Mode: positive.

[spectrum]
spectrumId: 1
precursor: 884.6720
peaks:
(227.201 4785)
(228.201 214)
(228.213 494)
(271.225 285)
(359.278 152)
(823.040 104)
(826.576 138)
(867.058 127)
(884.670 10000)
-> [M+NH4]+ of C46H90O14; probably CCCCCCCCCCCC(=O)OCCOCCOCCOCCOCCOCCOCCOCCOCCOCCOCCOC(=O)CCCCCCCCCCC or a near isomer. A better scan would help confirm this. RT = 803 s.
Chance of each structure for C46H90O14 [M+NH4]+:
  CCCCCCCCCCCC(=O)OCCOCCOCCOCCOCCOCCOCCOCCOCCOCCOCCOC(=O)CCCCCCCCCCC: 0.73
  other: 0.27
Assigned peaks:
  884.670: C46H94NO14+ (precursor)
  271.225: C16H31O3+
  227.201: C14H27O2+

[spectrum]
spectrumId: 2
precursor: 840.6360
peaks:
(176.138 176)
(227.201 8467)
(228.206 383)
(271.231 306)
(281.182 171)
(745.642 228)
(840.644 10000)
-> [M+NH4]+ of C44H86O13; probably CCCCCCCCCCCC(=O)OCCOCCOCCOCCOCCOCCOCCOCCOCCOCCOC(=O)CCCCCCCCCCC or a near isomer. RT = 805 s.
Chance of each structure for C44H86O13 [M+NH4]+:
  CCCCCCCCCCCC(=O)OCCOCCOCCOCCOCCOCCOCCOCCOCCOCCOC(=O)CCCCCCCCCCC: 0.78
  other: 0.22
Assigned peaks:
  840.644: C44H90NO13+ (precursor)
  227.201: C14H27O2+

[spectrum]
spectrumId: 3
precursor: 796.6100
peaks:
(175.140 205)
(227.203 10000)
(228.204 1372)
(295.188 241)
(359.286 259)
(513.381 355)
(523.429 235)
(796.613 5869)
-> [M+NH4]+ of C42H82O12; probably CCCCCCCCCCCC(=O)OCCOCCOCCOCCOCCOCCOCCOCCOCCOC(=O)CCCCCCCCCCC or a near isomer. A better scan would help confirm this. RT = 807 s.
Chance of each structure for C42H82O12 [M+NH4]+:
  CCCCCCCCCCCC(=O)OCCOCCOCCOCCOCCOCCOCCOCCOCCOC(=O)CCCCCCCCCCC: 0.71
  other: 0.29
Assigned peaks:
  796.613: C42H86NO12+ (precursor)
  227.203: C14H27O2+

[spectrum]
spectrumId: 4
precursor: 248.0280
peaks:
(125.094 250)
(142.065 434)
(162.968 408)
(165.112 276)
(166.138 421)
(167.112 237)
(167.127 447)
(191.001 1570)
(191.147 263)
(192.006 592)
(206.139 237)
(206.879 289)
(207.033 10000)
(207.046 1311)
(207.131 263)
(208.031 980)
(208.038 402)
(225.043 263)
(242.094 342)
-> Reads as siloxane background ion. RT = 822 s

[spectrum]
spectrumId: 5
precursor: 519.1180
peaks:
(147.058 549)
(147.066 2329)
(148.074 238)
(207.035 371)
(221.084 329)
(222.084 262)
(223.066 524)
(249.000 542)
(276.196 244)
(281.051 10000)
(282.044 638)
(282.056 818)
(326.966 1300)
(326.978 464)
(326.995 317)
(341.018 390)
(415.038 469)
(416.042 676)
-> Reads as siloxane background ion. RT = 877 s

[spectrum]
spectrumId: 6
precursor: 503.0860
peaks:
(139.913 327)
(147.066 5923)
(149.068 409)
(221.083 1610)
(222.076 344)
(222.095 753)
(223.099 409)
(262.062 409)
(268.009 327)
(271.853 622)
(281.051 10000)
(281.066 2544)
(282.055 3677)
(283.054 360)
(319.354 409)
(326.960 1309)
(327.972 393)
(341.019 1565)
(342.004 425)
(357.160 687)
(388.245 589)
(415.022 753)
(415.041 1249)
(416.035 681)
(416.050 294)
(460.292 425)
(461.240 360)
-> Reads as siloxane background ion. RT = 877 s

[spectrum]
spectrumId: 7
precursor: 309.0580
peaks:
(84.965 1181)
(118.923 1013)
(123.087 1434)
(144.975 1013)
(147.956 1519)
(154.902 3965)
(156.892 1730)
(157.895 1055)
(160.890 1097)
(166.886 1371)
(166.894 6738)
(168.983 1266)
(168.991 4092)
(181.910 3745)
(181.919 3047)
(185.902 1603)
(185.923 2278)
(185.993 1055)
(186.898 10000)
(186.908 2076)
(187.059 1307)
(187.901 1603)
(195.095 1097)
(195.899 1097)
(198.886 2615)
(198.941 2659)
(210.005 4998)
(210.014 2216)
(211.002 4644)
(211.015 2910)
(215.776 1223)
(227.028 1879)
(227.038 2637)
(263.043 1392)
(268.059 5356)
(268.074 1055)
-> Reads as inorganic or metal-containing ion. RT = 993 s

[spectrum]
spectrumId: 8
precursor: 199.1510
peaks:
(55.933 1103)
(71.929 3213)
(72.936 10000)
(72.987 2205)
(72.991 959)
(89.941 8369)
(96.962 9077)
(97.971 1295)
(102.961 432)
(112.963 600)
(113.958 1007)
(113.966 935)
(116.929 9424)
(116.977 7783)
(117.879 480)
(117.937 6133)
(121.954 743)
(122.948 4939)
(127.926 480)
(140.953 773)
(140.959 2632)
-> Reads as inorganic or metal-containing ion. RT = 1007 s

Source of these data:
Source given for the study: cover crops
Study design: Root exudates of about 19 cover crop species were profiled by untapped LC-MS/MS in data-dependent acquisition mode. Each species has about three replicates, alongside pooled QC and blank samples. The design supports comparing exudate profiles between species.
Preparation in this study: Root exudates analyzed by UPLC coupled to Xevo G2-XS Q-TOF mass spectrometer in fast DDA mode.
Sample metadata: material: root exudate
Dataset: CoverCrop RootExudates LCMS/MS DDA
